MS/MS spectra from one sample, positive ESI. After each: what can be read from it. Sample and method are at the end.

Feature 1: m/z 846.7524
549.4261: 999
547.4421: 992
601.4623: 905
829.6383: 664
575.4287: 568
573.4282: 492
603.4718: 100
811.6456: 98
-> The ion is C53H100NO6+. A better scan would help confirm this. Much of the strong signal is not assigned to this ion. Retention time: 27.1 min.

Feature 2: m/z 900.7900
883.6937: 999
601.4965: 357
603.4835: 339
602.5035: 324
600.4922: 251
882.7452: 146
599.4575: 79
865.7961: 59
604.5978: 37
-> Ion formula probably C57H104NO6+. The selected precursor is its M+2 isotope peak. Retention time: 27.2 min.

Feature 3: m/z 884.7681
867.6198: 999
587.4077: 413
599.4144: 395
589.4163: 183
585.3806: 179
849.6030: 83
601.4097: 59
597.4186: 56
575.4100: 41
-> Ion formula probably C56H102NO6+. A better scan would help confirm this. Much of the strong signal is not assigned to this ion. Retention time: 27.0 min.

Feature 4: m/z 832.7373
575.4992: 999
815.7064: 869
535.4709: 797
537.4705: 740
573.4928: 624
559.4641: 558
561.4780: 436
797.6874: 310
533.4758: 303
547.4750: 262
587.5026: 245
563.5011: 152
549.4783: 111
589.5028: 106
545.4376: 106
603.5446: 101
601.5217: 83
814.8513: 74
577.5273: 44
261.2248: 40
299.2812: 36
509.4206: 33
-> The ion is C52H98NO6+. A better scan would help confirm this. Retention time: 27.0 min.

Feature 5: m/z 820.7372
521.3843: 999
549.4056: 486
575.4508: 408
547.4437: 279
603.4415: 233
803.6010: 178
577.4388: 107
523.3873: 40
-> The ion is C51H98NO6+. A better scan would help confirm this. Much of the strong signal is not assigned to this ion. Retention time: 27.0 min.

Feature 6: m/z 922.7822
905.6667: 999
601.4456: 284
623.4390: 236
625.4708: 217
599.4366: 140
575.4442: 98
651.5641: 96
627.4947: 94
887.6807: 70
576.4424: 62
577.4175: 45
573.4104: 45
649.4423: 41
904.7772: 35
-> Ion formula probably C59H104NO6+. Much of the strong signal is not assigned to this ion. Retention time: 26.9 min.

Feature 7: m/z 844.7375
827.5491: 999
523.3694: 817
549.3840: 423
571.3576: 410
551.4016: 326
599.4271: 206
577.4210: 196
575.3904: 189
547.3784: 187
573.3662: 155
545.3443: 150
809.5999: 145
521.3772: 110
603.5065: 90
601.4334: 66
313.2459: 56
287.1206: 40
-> Ion formula probably C53H98NO6+. Much of the strong signal is not assigned to this ion. Retention time: 26.9 min.

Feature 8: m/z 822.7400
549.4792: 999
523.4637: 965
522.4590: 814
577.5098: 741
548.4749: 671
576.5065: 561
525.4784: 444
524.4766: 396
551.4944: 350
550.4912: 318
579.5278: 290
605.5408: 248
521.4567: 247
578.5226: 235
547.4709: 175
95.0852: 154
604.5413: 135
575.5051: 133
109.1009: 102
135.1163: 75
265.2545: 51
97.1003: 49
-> Ion formula probably C51H98NO6+. The selected precursor is its M+2 isotope peak. Retention time: 27.1 min.

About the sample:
Source: Homo sapiens
Mass spectrometer: LTQ Velos ETD
Preparation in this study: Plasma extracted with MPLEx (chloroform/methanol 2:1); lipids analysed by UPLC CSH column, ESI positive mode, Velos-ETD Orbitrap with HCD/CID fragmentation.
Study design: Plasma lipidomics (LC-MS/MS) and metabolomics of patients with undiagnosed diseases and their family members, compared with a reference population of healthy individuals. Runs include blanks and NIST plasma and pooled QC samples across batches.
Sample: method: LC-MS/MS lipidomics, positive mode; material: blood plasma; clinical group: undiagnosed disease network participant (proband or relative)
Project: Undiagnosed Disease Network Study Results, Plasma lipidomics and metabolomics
